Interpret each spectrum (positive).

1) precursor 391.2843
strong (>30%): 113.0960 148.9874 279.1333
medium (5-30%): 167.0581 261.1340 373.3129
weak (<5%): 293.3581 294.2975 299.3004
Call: Tentative composition C24H39O4+. Much of the strong signal is not assigned to this ion. Retention 65.7 min.

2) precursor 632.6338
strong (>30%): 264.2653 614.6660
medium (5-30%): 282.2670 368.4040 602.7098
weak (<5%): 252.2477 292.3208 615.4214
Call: Composition C42H82NO2+; not identified further. A better scan would help confirm this. Much of the strong signal is not assigned to this ion. Retention 65.8 min.

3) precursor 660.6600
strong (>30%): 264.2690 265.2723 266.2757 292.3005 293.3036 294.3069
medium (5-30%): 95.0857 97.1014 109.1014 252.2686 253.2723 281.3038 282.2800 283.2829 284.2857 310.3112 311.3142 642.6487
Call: Losses from the precursor: H2O to 642.6487. By mass alone: 109.1014 C8H13+, 97.1014 C7H13+, 95.0857 C7H11+. Retention 65.8 min.

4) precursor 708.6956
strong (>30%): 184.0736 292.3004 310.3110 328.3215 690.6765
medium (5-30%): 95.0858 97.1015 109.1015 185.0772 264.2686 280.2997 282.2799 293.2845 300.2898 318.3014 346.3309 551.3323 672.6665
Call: By mass alone: 109.1015 C8H13+, 97.1015 C7H13+, 95.0858 C7H11+. Retention 65.9 min.

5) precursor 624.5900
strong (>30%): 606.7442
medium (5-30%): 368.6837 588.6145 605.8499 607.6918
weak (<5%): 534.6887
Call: Reads as inorganic or metal-containing ion. Retention 65.9 min.

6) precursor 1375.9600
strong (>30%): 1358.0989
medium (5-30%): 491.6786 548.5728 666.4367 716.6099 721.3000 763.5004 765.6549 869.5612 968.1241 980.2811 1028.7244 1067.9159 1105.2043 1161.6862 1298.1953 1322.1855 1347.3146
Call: Tentative composition C73H142NaO17P2+. Much of the strong signal is not assigned to this ion. Retention 66.0 min.

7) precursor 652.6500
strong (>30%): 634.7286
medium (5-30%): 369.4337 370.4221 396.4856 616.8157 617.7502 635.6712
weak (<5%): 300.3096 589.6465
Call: Reads as inorganic or metal-containing ion. Retention 66.0 min.

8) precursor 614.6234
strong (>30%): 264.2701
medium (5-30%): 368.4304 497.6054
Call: Tentative composition C42H80NO+. Retention 66.0 min.
Fragment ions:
264.2701 = C18H34N+

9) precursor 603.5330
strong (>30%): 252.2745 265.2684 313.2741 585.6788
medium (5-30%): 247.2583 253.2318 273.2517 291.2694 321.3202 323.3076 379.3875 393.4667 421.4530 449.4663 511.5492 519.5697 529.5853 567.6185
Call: Composition C39H71O4+; not identified further. A better scan would help confirm this. Retention 66.2 min.

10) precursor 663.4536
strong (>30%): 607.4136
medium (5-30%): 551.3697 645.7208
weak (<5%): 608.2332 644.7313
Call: Composition C42H64O4P+; not identified further. A better scan would help confirm this. Much of the strong signal is not assigned to this ion. Retention 66.2 min.

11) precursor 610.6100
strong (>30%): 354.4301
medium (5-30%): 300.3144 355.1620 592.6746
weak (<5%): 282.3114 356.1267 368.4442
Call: Composition C39H80NO3+; not identified further. A better scan would help confirm this. Retention 66.3 min.

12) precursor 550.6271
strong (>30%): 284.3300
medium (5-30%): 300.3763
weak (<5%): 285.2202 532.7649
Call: Tentative composition C38H80N+. Retention 66.3 min.

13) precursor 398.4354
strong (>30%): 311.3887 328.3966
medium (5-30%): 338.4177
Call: Composition C26H56NO+; not identified further. A better scan would help confirm this. Retention 66.4 min.

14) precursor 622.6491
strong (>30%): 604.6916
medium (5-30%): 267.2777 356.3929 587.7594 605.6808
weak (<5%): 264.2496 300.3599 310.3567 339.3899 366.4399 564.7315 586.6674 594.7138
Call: Tentative composition C41H84NO2+. A better scan would help confirm this. Retention 66.4 min.

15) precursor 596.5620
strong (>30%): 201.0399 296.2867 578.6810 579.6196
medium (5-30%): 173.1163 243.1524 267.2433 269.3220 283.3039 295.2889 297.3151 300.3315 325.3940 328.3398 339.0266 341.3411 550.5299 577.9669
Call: Tentative composition C37H74NO4+. Retention 66.4 min.

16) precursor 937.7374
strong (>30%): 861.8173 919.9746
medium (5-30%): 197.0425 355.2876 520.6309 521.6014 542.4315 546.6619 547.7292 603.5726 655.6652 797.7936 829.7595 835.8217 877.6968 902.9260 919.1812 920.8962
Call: Tentative composition C54H102N2O8P+. Retention 66.5 min.

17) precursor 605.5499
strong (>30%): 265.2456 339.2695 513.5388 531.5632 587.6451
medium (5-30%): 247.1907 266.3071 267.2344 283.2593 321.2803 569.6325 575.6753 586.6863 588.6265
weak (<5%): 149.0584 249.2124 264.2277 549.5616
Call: Composition C39H73O4+; not identified further. A better scan would help confirm this. Retention 66.5 min.

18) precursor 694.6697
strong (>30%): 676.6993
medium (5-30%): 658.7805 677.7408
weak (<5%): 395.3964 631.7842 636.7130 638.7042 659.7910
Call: Tentative composition C44H88NO4+. A better scan would help confirm this. Much of the strong signal is not assigned to this ion. Retention 66.6 min.

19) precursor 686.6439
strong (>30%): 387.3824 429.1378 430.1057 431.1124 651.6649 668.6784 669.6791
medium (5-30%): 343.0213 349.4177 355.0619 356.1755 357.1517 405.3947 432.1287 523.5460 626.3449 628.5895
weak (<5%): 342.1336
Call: Tentative composition C45H84NO3+. A better scan would help confirm this. Much of the strong signal is not assigned to this ion. Retention 66.9 min.

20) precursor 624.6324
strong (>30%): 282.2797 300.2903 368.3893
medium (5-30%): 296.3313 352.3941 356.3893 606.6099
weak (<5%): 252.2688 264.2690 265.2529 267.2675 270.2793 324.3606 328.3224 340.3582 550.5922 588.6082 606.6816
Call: Likely the lipid Cer 40:0;O2 (C40H81NO3, [M+H]+). Retention 66.9 min.
Fragment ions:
252.2688 = C17H34N+
270.2793 = C17H36NO+
282.2797 = C18H36NO+
296.3313 = C20H42N+
300.2903 = C18H38NO2+
352.3941 = C24H50N+
356.3893 = C23H50NO+
368.3893 = C24H50NO+

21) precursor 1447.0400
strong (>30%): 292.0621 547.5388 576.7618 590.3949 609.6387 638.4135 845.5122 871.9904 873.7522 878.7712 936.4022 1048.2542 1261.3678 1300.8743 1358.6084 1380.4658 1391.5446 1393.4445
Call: Tentative composition C79H150NO17P2+. Much of the strong signal is not assigned to this ion. Retention 67.0 min.

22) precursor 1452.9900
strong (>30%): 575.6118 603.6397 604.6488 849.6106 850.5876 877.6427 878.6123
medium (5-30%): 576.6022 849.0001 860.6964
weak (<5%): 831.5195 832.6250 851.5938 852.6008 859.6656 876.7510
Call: Tentative composition C79H146NaO17P2+. The selected precursor is its M+1 isotope peak. Retention 67.2 min.

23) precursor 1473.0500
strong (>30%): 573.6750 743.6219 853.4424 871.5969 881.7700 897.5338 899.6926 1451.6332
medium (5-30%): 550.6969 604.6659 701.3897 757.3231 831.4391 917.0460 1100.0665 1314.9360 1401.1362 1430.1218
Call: Tentative composition C81H152NO17P2+. This ion alone may not settle the call. Much of the strong signal is not assigned to this ion. Retention 67.3 min.

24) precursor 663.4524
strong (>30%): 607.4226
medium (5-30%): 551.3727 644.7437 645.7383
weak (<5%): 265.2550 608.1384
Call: Composition C42H64O4P+; not identified further. A better scan would help confirm this. Retention 67.4 min.

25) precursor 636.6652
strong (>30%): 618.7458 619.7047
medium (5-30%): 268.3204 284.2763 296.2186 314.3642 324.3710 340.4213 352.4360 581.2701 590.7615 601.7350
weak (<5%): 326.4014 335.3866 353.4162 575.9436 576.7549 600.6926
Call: Tentative composition C42H86NO2+. Retention 67.4 min.

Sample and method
Organism: Homo sapiens
Acquired on: LTQ Orbitrap Velos
Material: primary human airway epithelial cells
Extract: MPLEx chloroform/methanol, lipid phase
Time: 0 h
Method: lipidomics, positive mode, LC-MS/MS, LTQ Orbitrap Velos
Treatment: mock infection
Dataset: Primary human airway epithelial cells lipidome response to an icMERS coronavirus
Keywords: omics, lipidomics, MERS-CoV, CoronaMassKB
